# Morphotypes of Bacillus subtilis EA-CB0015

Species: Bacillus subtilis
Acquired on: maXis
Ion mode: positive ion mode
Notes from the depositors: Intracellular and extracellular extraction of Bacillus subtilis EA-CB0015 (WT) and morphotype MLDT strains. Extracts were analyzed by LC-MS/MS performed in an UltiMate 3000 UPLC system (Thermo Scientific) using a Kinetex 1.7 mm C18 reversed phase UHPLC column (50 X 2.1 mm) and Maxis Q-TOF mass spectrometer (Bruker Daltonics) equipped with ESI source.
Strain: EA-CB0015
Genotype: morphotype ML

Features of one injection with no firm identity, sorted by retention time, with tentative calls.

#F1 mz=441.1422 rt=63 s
VERY STRONG (above 70% of base peak) at m/z 204.0437.
STRONG (30-70%) at m/z 108.0488 [C3H10NOS+] / 124.0906 / 441.1464 [precursor].
MEDIUM (10-30%) at m/z 186.0362 / 286.0925 / 318.0636 / 321.1022.
WEAK (below 10%) at m/z 122.0596 [C7H8NO+] / 124.0453 / 136.0624 / 136.0801 [C5H14NOS+] / 145.0492 [C6H9O4+] / 156.0142 [C2H6NO7+] / 187.0337 [C10H7N2S+] / 205.0461 / 270.0950 [C16H16NOS+] / 279.0797.
Interpretation: [M+H]+ of C18H24N4O7S, probably Cc1cc(C)nc(NS(=O)(=O)c2ccc(NC3OC(CO)C(O)C(O)C3O)cc2)n1. Likely class: Benzene and substituted derivatives. Estimated probability 0.72.
Candidates for C18H24N4O7S [M+H]+, with the chance of each: Cc1cc(C)nc(NS(=O)(=O)c2ccc(NC3OC(CO)C(O)C(O)C3O)cc2)n1: 72%; other: 28%

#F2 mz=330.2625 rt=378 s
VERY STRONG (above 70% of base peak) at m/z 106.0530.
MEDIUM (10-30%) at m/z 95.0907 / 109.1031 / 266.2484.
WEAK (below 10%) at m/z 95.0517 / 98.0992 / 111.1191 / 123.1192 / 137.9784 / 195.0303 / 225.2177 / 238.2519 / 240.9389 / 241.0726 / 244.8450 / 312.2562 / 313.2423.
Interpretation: Ion C18H36NO4+, likely [M+H]+ of C18H35NO4; structure open. Some main peaks are unassigned, so the spectrum may be mixed.

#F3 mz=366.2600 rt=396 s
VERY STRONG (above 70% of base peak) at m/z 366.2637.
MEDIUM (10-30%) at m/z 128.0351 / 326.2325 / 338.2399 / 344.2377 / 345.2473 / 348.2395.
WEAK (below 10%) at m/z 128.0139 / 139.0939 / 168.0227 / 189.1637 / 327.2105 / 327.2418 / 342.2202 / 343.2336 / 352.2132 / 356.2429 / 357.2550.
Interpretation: The ion is C19H37NNaO4+. This ion alone may not settle the call.

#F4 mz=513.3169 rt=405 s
VERY STRONG (above 70% of base peak) at m/z 341.3034 [C21H41O3+].
MEDIUM (10-30%) at m/z 155.0118 / 342.3070.
WEAK (below 10%) at m/z 98.9884 / 173.0224 / 267.2669.
Interpretation: Probably LPG 18:0, C24H49O9P, as [M+H]+. Estimated probability 0.76.

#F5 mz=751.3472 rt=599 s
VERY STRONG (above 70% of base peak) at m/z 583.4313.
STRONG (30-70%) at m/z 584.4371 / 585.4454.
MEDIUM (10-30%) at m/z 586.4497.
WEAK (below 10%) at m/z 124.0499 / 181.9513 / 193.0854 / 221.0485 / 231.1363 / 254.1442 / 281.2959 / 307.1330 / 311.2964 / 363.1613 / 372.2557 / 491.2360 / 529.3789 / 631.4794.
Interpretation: Formula: undetermined. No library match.

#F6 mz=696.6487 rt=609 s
VERY STRONG (above 70% of base peak) at m/z 311.2936 [C20H39O2+].
MEDIUM (10-30%) at m/z 312.2922 [C19H38NO2+].
WEAK (below 10%) at m/z 120.9660 / 181.0835 / 187.0289 / 205.0417 / 209.0747 / 223.1075 / 237.1075 / 237.1424 / 251.1292 / 312.1957 / 313.2967 / 349.1941 / 407.1159 / 437.1859 / 482.1977 / 627.4786.
Interpretation: Ion formula probably C43H86NO5+. Estimated probability 0.83.
Candidates for C43H86NO5 [M]+, with the chance of each: 2-hydroxyethyl-methyl-bis(2-octadecanoyloxyethyl)azanium, CCCCCCCCCCCCCCCCCC(=O)OCC[N+](C)(CCO)CCOC(=O)CCCCCCCCCCCCCCCCC: 19%; other: 81%
